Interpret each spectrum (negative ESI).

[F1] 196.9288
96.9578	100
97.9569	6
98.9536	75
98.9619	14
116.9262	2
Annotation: Reads as inorganic or metal-containing ion. Estimated probability 0.80. The spectrum may be mixed. Eluted at 12.5 min. CE 35.

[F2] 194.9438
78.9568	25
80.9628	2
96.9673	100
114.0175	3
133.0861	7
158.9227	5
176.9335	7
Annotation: Reads as inorganic or metal-containing ion. Estimated probability 0.80. Eluted at 11.9 min. CE 35.

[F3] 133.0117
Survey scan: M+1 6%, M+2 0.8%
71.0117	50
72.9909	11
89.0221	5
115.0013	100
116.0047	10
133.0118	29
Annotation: Precursor loses H2O to 115.0013, C2H4O2 to 72.9909. Formula: undetermined. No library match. Eluted at 11.2 min. CE 35.

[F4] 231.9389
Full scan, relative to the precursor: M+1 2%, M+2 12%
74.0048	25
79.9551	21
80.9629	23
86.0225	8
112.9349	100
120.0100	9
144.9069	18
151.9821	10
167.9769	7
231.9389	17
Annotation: Reads as inorganic or metal-containing ion. Estimated probability 0.80. Eluted at 11.2 min. CE 35.

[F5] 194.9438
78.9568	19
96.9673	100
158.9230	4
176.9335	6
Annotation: Reads as inorganic or metal-containing ion. Estimated probability 0.80. Eluted at 11.1 min. CE 35.

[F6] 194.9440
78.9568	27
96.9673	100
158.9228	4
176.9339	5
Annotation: Reads as inorganic or metal-containing ion. Estimated probability 0.80. Eluted at 11.8 min. CE 35.

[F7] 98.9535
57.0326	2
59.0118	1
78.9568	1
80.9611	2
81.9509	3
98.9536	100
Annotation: Reads as inorganic or metal-containing ion. Estimated probability 0.80. Eluted at 12.4 min. CE 35.

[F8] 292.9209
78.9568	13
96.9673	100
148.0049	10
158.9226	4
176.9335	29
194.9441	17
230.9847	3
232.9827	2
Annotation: Reads as inorganic or metal-containing ion. Estimated probability 0.80. Eluted at 11.5 min. CE 35.

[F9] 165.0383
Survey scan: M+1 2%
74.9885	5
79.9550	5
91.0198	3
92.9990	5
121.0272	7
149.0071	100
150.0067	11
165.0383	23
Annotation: Candidate ion formulas, none certain: C9H9OS- (score 0.31, explains 48%). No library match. Eluted at 11.8 min. CE 35.

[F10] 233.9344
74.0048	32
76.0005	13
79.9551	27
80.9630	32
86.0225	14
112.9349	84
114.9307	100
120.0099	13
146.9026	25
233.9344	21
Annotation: Reads as inorganic or metal-containing ion. Estimated probability 0.80. Eluted at 11.2 min. CE 35.

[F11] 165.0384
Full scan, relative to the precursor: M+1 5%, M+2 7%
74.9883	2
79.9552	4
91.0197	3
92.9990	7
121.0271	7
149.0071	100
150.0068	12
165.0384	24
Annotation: Candidate ion formulas, none certain: C9H9OS- (score 0.46, explains 49%). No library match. Eluted at 11.3 min. CE 35.

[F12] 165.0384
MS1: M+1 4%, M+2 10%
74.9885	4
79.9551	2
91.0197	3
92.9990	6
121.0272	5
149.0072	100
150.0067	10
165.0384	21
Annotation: Candidate ion formulas, none certain: C9H9OS- (score 0.46, explains 51%). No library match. Eluted at 12.6 min. CE 35.

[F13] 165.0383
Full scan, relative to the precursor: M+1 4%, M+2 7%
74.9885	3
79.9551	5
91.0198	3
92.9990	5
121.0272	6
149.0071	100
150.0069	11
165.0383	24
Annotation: Candidate ion formulas, none certain: C9H9OS- (score 0.49, explains 50%). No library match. Eluted at 12.9 min. CE 35.

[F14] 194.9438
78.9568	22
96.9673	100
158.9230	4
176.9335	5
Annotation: Reads as inorganic or metal-containing ion. Estimated probability 0.80. Eluted at 11.6 min. CE 35.

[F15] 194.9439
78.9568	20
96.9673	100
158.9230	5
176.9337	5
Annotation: Reads as inorganic or metal-containing ion. Estimated probability 0.80. Eluted at 11.5 min. CE 35.

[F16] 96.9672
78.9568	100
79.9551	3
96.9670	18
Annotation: Reads as inorganic or metal-containing ion. A better scan would help confirm this. Estimated probability 0.77. Eluted at 12.3 min. CE 35.

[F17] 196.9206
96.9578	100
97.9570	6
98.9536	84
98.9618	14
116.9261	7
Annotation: Reads as inorganic or metal-containing ion. Estimated probability 0.80. Eluted at 12.4 min. CE 35.

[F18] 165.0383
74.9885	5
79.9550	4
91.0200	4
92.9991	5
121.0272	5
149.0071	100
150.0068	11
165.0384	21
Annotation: Candidate ion formulas, none certain: C9H9OS- (score 0.10, explains 42%). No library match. Eluted at 12.4 min. CE 35.

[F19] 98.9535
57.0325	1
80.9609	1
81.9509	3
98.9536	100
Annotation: Reads as inorganic or metal-containing ion. Estimated probability 0.80. Eluted at 12.7 min. CE 35.

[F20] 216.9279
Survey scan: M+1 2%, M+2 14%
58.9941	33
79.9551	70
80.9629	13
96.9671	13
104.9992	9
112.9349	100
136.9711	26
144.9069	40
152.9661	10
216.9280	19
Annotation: Reads as inorganic or metal-containing ion. Estimated probability 0.80. Eluted at 11.9 min. CE 35.

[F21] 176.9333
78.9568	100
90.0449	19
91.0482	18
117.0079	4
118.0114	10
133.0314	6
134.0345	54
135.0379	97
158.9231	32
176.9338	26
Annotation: Precursor loses H2O to 158.9231, H3PO4 to 78.9568. Formula: undetermined. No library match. Eluted at 11.6 min. CE 35.

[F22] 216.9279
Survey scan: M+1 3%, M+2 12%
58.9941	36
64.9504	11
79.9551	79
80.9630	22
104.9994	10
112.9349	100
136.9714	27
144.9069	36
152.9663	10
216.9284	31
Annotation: Reads as inorganic or metal-containing ion. Estimated probability 0.80. Eluted at 12.0 min. CE 35.

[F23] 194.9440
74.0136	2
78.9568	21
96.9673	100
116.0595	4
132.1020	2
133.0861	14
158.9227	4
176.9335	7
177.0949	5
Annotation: Reads as inorganic or metal-containing ion. Estimated probability 0.80. Eluted at 12.1 min. CE 35.

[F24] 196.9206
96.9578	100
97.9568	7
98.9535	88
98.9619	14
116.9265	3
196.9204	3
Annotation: Reads as inorganic or metal-containing ion. Estimated probability 0.80. Eluted at 12.7 min. CE 35.

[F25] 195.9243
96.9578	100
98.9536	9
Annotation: Reads as inorganic or metal-containing ion. Estimated probability 0.80. Eluted at 12.5 min. CE 35.

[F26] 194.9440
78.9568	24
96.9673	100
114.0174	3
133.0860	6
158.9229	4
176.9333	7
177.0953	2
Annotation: Reads as inorganic or metal-containing ion. Estimated probability 0.80. Eluted at 12.2 min. CE 35.

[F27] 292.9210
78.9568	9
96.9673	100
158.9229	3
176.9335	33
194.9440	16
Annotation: Reads as inorganic or metal-containing ion. Estimated probability 0.80. Eluted at 11.4 min. CE 35.

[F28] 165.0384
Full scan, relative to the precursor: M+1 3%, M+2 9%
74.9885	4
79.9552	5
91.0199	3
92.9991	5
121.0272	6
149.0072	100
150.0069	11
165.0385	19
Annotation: Candidate ion formulas, none certain: C9H9OS- (score 0.18, explains 41%). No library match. Eluted at 12.3 min. CE 35.

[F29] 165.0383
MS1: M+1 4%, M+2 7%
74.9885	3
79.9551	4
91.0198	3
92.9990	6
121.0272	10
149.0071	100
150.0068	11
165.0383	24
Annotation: Candidate ion formulas, none certain: C9H9OS- (score 0.42, explains 48%). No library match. Eluted at 11.5 min. CE 35.

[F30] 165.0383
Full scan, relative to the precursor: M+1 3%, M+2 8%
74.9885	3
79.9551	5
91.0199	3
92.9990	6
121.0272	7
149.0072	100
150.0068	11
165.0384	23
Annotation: Candidate ion formulas, none certain: C9H9OS- (score 0.42, explains 49%). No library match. Eluted at 12.0 min. CE 35.

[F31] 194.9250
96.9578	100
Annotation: Reads as inorganic or metal-containing ion. A better scan would help confirm this. Estimated probability 0.78. Eluted at 12.4 min. CE 35.

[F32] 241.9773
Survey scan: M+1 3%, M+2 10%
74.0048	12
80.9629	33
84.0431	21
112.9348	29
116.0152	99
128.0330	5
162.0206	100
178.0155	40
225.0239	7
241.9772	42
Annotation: Ion formula probably C8H4NO6S-. Estimated probability 0.71. Eluted at 11.4 min. CE 35.

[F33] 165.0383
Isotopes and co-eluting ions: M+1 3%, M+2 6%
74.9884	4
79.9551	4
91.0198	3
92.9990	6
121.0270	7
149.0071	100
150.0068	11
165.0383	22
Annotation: Candidate ion formulas, none certain: C9H9OS- (score 0.46, explains 49%). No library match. Eluted at 12.1 min. CE 35.

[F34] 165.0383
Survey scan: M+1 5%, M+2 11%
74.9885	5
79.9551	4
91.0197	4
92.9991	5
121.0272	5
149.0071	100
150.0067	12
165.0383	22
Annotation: Candidate ion formulas, none certain: C9H9OS- (score 0.38, explains 49%). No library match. Eluted at 12.8 min. CE 35.

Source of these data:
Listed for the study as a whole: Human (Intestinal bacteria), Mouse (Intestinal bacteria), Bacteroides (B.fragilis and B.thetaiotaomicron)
Instrument: Thermo Q-Exactive HF
Sample: method: HILIC-HRMS; treatment: 13C-labelled inulin tracer; time: 24 h; material: microbial cells
Project: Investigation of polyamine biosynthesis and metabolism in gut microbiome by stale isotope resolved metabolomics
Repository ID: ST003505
